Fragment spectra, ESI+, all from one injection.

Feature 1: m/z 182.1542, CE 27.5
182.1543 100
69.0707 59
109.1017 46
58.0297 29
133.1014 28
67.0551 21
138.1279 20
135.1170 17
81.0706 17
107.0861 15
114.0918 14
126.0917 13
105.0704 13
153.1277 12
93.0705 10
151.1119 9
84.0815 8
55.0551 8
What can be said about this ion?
Likely formula C11H19NO ([M+H]+, ion C11H20NO+). Confidence 0.84.
Assigned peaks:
- 55.0551 C4H7+
- 58.0297 C2H4NO+
- 67.0551 C5H7+
- 69.0707 C5H9+
- 81.0706 C6H9+
- 84.0815 C5H10N+
- 93.0705 C7H9+
- 105.0704 C8H9+
- 107.0861 C8H11+
- 109.1017 C8H13+
- 114.0918 C6H12NO+
- 126.0917 C7H12NO+
- 133.1014 C10H13+
- 135.1170 C10H15+
- 138.1279 C9H16N+
- 151.1119 C10H15O+
- 153.1277 C10H17O+
- 182.1543 C11H20NO+ precursor

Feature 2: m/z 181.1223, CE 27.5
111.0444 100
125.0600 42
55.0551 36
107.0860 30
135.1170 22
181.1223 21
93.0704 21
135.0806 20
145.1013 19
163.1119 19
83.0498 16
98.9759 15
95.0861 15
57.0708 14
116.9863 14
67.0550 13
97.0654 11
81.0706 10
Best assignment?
Likely formula C11H16O2 ([M+H]+, ion C11H17O2+). Confidence 0.84.
Assigned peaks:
- 55.0551 C4H7+
- 57.0708 C4H9+
- 67.0550 C5H7+
- 81.0706 C6H9+
- 83.0498 C5H7O+
- 93.0704 C7H9+
- 95.0861 C7H11+
- 97.0654 C6H9O+
- 107.0860 C8H11+
- 111.0444 C6H7O2+
- 125.0600 C7H9O2+
- 135.0806 C9H11O+
- 135.1170 C10H15+
- 145.1013 C11H13+
- 163.1119 C11H15O+
- 181.1223 C11H17O2+ precursor

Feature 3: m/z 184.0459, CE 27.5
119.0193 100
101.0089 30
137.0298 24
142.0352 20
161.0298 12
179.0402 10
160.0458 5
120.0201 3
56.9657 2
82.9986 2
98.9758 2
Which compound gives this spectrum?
Likely magnesium adduct ion: MgC6H10NO4+. Confidence 0.63.

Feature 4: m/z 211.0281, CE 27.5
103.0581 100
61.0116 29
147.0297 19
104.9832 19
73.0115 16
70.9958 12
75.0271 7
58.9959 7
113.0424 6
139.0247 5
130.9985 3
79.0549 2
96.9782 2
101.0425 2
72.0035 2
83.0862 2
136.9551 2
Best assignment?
Ion formula probably C7H15OS3+. Confidence 0.61.
Ranked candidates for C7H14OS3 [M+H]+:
- 19% 1-(Methylsulfinyl)propyl 1-propenyl disulfide, CC=CSSC(CC)[S+](C)[O-]
- 13% 1-(Methylsulfinyl)propyl 2-propenyl disulfide, C=CCSSC(CC)[S+](C)[O-]
- 6% Methyl 1-(1-propenylsulfinyl)propyl disulfide, CC=C[S+]([O-])C(CC)SSC
- 5% Methyl 1-(2-propenylsulfinyl)propyl disulfide, C=CC[S+]([O-])C(CC)SSC
- 57% other
Assigned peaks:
- 58.9959 C2H3S+
- 61.0116 C2H5S+
- 70.9958 C3H3S+
- 73.0115 C3H5S+
- 75.0271 C3H7S+
- 103.0581 C5H11S+
- 104.9832 C3H5S2+
- 113.0424 C6H9S+
- 139.0247 C4H11OS2+
- 147.0297 C6H11S2+

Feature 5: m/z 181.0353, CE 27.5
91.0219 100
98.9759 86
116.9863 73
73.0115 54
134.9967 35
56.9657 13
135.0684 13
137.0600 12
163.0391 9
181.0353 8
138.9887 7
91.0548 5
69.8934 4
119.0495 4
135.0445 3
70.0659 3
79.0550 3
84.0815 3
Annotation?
Ion formula probably C6H13O2S2+. Much of the strong signal is not assigned to this ion.

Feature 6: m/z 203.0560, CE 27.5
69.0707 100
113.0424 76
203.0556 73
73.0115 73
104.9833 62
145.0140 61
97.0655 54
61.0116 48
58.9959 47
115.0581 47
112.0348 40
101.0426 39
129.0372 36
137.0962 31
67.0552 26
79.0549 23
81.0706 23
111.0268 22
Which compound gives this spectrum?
Ion formula probably C9H15OS2+. Confidence 0.78.
Assigned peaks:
- 58.9959 C2H3S+
- 61.0116 C2H5S+
- 67.0552 C5H7+
- 69.0707 C5H9+
- 73.0115 C3H5S+
- 79.0549 C6H7+
- 81.0706 C6H9+
- 97.0655 C6H9O+
- 101.0426 C5H9S+
- 104.9833 C3H5S2+
- 111.0268 C6H7S+
- 113.0424 C6H9S+
- 115.0581 C6H11S+
- 129.0372 C6H9OS+
- 137.0962 C9H13O+
- 145.0140 C6H9S2+
- 203.0556 C9H15OS2+ precursor

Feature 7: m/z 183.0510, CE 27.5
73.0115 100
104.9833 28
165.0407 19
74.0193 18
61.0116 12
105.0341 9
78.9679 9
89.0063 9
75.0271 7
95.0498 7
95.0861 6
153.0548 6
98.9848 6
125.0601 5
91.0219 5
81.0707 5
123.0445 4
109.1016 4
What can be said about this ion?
Likely formula C6H14O2S2 ([M+H]+, ion C6H15O2S2+). Likely class: Organic disulfides. Confidence 0.78.
Assigned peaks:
- 61.0116 C2H5S+
- 73.0115 C3H5S+
- 75.0271 C3H7S+
- 78.9679 CH3S2+
- 81.0707 C6H9+
- 89.0063 C3H5OS+
- 91.0219 C3H7OS+
- 95.0498 C6H7O+
- 104.9833 C3H5S2+
- 165.0407 C6H13OS2+

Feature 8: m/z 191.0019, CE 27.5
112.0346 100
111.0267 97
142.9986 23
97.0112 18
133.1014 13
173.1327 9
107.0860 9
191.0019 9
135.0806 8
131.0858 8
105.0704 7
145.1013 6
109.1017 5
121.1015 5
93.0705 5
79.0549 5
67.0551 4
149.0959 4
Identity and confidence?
Likely formula C7H10S3 ([M+H]+, ion C7H11S3+). Confidence 0.84.
Ranked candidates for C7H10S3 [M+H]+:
- 21% 2,4-dimethyl-3-(methyldisulfanyl)thiophene, CSSc1c(C)csc1C
- 4% 3,4-dimethyl-2-(methyldisulfanyl)thiophene, CSSc1scc(C)c1C
- 75% other
Assigned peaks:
- 67.0551 C5H7+
- 79.0549 C6H7+
- 93.0705 C7H9+
- 97.0112 C5H5S+
- 111.0267 C6H7S+
- 142.9986 C6H7S2+
- 191.0019 C7H11S3+ precursor

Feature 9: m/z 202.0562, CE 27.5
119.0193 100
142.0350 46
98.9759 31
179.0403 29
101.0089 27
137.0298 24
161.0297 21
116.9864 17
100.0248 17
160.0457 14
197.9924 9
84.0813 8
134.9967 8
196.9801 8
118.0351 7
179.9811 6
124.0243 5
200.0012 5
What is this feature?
Precursor loses C2H2O to 160.0457, C2H4O2 to 142.0350.

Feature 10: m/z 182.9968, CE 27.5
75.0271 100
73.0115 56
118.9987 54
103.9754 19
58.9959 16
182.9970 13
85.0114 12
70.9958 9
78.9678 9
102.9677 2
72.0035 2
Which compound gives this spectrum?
Likely formula C5H10OS3 ([M+H]+, ion C5H11OS3+). Likely class: Sulfoxides. Confidence 0.89.
Ranked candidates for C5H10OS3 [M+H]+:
- 41% Methyl 3-(methylsulfinyl)-1-propenyl disulfide, CSSC=CC[S+](C)[O-]
- 59% other
Assigned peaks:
- 58.9959 C2H3S+
- 70.9958 C3H3S+
- 73.0115 C3H5S+
- 75.0271 C3H7S+
- 78.9678 CH3S2+
- 85.0114 C4H5S+
- 118.9987 C4H7S2+
- 182.9970 C5H11OS3+ precursor

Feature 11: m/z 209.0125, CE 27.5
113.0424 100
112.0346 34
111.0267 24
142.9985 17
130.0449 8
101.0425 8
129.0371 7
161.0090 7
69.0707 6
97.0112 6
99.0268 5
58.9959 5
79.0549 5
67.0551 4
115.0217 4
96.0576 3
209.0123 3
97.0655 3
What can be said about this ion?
Likely formula C7H12OS3 ([M+H]+, ion C7H13OS3+). Confidence 0.85.
Assigned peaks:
- 58.9959 C2H3S+
- 67.0551 C5H7+
- 69.0707 C5H9+
- 79.0549 C6H7+
- 97.0112 C5H5S+
- 99.0268 C5H7S+
- 101.0425 C5H9S+
- 111.0267 C6H7S+
- 113.0424 C6H9S+
- 115.0217 C5H7OS+
- 129.0371 C6H9OS+
- 142.9985 C6H7S2+
- 161.0090 C6H9OS2+
- 209.0123 C7H13OS3+ precursor

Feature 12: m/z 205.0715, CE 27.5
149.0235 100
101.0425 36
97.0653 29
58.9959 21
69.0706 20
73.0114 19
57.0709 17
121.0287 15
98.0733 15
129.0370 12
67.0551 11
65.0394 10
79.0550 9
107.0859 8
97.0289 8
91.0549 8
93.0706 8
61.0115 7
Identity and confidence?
Low-mass fragments fit 97.0653 C6H9O+, 97.0289 C5H5O2+.

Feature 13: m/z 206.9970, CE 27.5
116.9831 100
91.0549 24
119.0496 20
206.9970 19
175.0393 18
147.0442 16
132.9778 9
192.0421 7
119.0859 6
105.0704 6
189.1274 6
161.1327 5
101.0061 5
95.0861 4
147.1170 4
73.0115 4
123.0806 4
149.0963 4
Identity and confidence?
No annotation.

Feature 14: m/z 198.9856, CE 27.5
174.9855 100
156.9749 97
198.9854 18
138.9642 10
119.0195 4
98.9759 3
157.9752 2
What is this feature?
Reads as inorganic or metal-containing ion. Confidence 0.80.

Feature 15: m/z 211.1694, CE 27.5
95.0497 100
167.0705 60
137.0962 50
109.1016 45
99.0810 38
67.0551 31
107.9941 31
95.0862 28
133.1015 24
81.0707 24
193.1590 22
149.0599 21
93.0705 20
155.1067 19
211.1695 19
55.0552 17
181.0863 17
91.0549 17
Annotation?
Precursor loses H2O to 193.1590, C4H8 to 155.1067. Low-mass fragments fit 155.1067 C9H15O2+, 137.0962 C9H13O+, 109.1016 C8H13+, 99.0810 C6H11O+, 95.0497 C6H7O+, 93.0705 C7H9+.

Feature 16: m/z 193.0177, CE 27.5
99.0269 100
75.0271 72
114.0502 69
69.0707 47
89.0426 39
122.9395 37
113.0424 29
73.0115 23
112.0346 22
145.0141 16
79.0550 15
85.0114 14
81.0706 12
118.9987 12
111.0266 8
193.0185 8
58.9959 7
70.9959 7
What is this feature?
Ion formula probably C7H13S3+. Confidence 0.78.
Assigned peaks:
- 58.9959 C2H3S+
- 69.0707 C5H9+
- 70.9959 C3H3S+
- 73.0115 C3H5S+
- 75.0271 C3H7S+
- 79.0550 C6H7+
- 81.0706 C6H9+
- 85.0114 C4H5S+
- 89.0426 C4H9S+
- 99.0269 C5H7S+
- 111.0266 C6H7S+
- 113.0424 C6H9S+
- 118.9987 C4H7S2+
- 122.9395 C2H3S3+
- 145.0141 C6H9S2+
- 193.0185 C7H13S3+ precursor

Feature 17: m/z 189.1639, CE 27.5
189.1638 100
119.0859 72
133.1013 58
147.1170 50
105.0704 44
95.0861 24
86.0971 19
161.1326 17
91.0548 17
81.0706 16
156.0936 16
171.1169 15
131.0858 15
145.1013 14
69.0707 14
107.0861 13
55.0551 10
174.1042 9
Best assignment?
Precursor loses C2H4 to 161.1326, C3H6 to 147.1170, C4H8 to 133.1013. Low-mass fragments fit 161.1326 C12H17+, 147.1170 C11H15+, 145.1013 C11H13+, 133.1013 C10H13+, 131.0858 C10H11+, 119.0859 C9H11+, 107.0861 C8H11+, 105.0704 C8H9+, 95.0861 C7H11+, 91.0548 C7H7+.

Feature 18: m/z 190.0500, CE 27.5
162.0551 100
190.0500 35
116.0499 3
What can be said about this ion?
Tentatively Kynurenic acid, O=C(O)c1cc(=O)c2ccccc2[nH]1 (C10H7NO3, [M+H]+). Confidence 0.65.
Ranked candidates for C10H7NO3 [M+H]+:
- 65% Kynurenic acid, O=C(O)c1cc(=O)c2ccccc2[nH]1
- 5% 8-hydroxy-2-quinolinecarboxylic acid, O=C(O)c1ccc2cccc(O)c2n1
- 30% other
Assigned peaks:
- 162.0551 C9H8NO2+
- 190.0500 C10H8NO3+ precursor

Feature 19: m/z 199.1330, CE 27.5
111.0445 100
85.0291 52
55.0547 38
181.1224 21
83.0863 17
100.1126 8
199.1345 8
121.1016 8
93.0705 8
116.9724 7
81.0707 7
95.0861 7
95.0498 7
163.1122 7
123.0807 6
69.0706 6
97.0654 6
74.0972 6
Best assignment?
Likely formula C11H18O3 ([M+H]+, ion C11H19O3+). Confidence 0.84.
Assigned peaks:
- 55.0547 C4H7+
- 69.0706 C5H9+
- 81.0707 C6H9+
- 83.0863 C6H11+
- 85.0291 C4H5O2+
- 93.0705 C7H9+
- 95.0498 C6H7O+
- 95.0861 C7H11+
- 97.0654 C6H9O+
- 111.0445 C6H7O2+
- 121.1016 C9H13+
- 123.0807 C8H11O+
- 163.1122 C11H15O+
- 181.1224 C11H17O2+
- 199.1345 C11H19O3+ precursor

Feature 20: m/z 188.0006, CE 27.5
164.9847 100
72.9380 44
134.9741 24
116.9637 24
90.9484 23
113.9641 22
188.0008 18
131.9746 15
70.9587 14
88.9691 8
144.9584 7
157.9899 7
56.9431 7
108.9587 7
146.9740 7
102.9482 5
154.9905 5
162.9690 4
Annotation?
Reads as inorganic or metal-containing ion. Confidence 0.80.

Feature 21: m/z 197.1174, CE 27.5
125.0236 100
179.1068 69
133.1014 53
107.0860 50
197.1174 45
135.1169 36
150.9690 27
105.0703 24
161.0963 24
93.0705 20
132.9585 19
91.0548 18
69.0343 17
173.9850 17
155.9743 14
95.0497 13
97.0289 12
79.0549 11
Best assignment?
Tentatively Loliolide, CC1(C)CC(O)CC2(C)OC(=O)C=C12 (C11H16O3, [M+H]+). Confidence 0.70.
Ranked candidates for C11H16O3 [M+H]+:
- 70% Loliolide, CC1(C)CC(O)CC2(C)OC(=O)C=C12
- 5% CC1C2CC(C1CO)C1C(=O)OCC21
- 25% other
Assigned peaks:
- 69.0343 C4H5O+
- 79.0549 C6H7+
- 91.0548 C7H7+
- 93.0705 C7H9+
- 95.0497 C6H7O+
- 97.0289 C5H5O2+
- 105.0703 C8H9+
- 107.0860 C8H11+
- 125.0236 C6H5O3+
- 133.1014 C10H13+
- 135.1169 C10H15+
- 161.0963 C11H13O+
- 179.1068 C11H15O2+
- 197.1174 C11H17O3+ precursor

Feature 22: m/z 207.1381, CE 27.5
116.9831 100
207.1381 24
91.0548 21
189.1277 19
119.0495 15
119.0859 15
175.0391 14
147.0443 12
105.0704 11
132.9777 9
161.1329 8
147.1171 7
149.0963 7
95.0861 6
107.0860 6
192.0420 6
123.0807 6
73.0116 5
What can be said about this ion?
The ion is C13H19O2+.

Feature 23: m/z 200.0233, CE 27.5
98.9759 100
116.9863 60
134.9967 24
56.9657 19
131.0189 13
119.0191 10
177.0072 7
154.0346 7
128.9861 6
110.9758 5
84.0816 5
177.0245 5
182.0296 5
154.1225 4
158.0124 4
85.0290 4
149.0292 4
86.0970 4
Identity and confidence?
Likely calcium adduct ion: CaC6H10NO4+. Confidence 0.69.

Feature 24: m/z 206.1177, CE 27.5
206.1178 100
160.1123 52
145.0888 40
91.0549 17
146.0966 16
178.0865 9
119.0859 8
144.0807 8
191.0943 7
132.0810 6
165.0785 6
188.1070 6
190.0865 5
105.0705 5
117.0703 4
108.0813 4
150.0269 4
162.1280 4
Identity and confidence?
Likely formula C12H15NO2 ([M+H]+, ion C12H16NO2+). Confidence 0.85.
Assigned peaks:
- 91.0549 C7H7+
- 105.0705 C8H9+
- 108.0813 C7H10N+
- 117.0703 C9H9+
- 119.0859 C9H11+
- 132.0810 C9H10N+
- 144.0807 C10H10N+
- 145.0888 C10H11N+•
- 146.0966 C10H12N+
- 160.1123 C11H14N+
- 162.1280 C11H16N+
- 165.0785 C9H11NO2+•
- 178.0865 C10H12NO2+
- 188.1070 C12H14NO+
- 190.0865 C11H12NO2+
- 191.0943 C11H13NO2+•
- 206.1178 C12H16NO2+ precursor

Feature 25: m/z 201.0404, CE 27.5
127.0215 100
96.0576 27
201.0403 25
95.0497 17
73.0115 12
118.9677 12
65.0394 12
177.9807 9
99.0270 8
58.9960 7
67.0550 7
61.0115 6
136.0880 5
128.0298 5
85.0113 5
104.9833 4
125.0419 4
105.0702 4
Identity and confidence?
Candidate ion formulas, none certain: C9H13OS2+, score 0.60. Top candidate: [M+H]+ of C9H12OS2. Assuming C9H13OS2+: peaks explained: 127.0215 C6H7OS+, 125.0419 C7H9S+, 104.9833 C3H5S2+, 99.0270 C5H7S+, 95.0497 C6H7O+, 85.0113 C4H5S+, 73.0115 C3H5S+, 67.0550 C5H7+, 65.0394 C5H5+, 61.0115 C2H5S+, 58.9960 C2H3S+.

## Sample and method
Source given for the study: Allium macrostemon
Instrument: Q Exactive
Project: Reference metabolome of Allium macrostemon, several tissues, redundant spectra removed
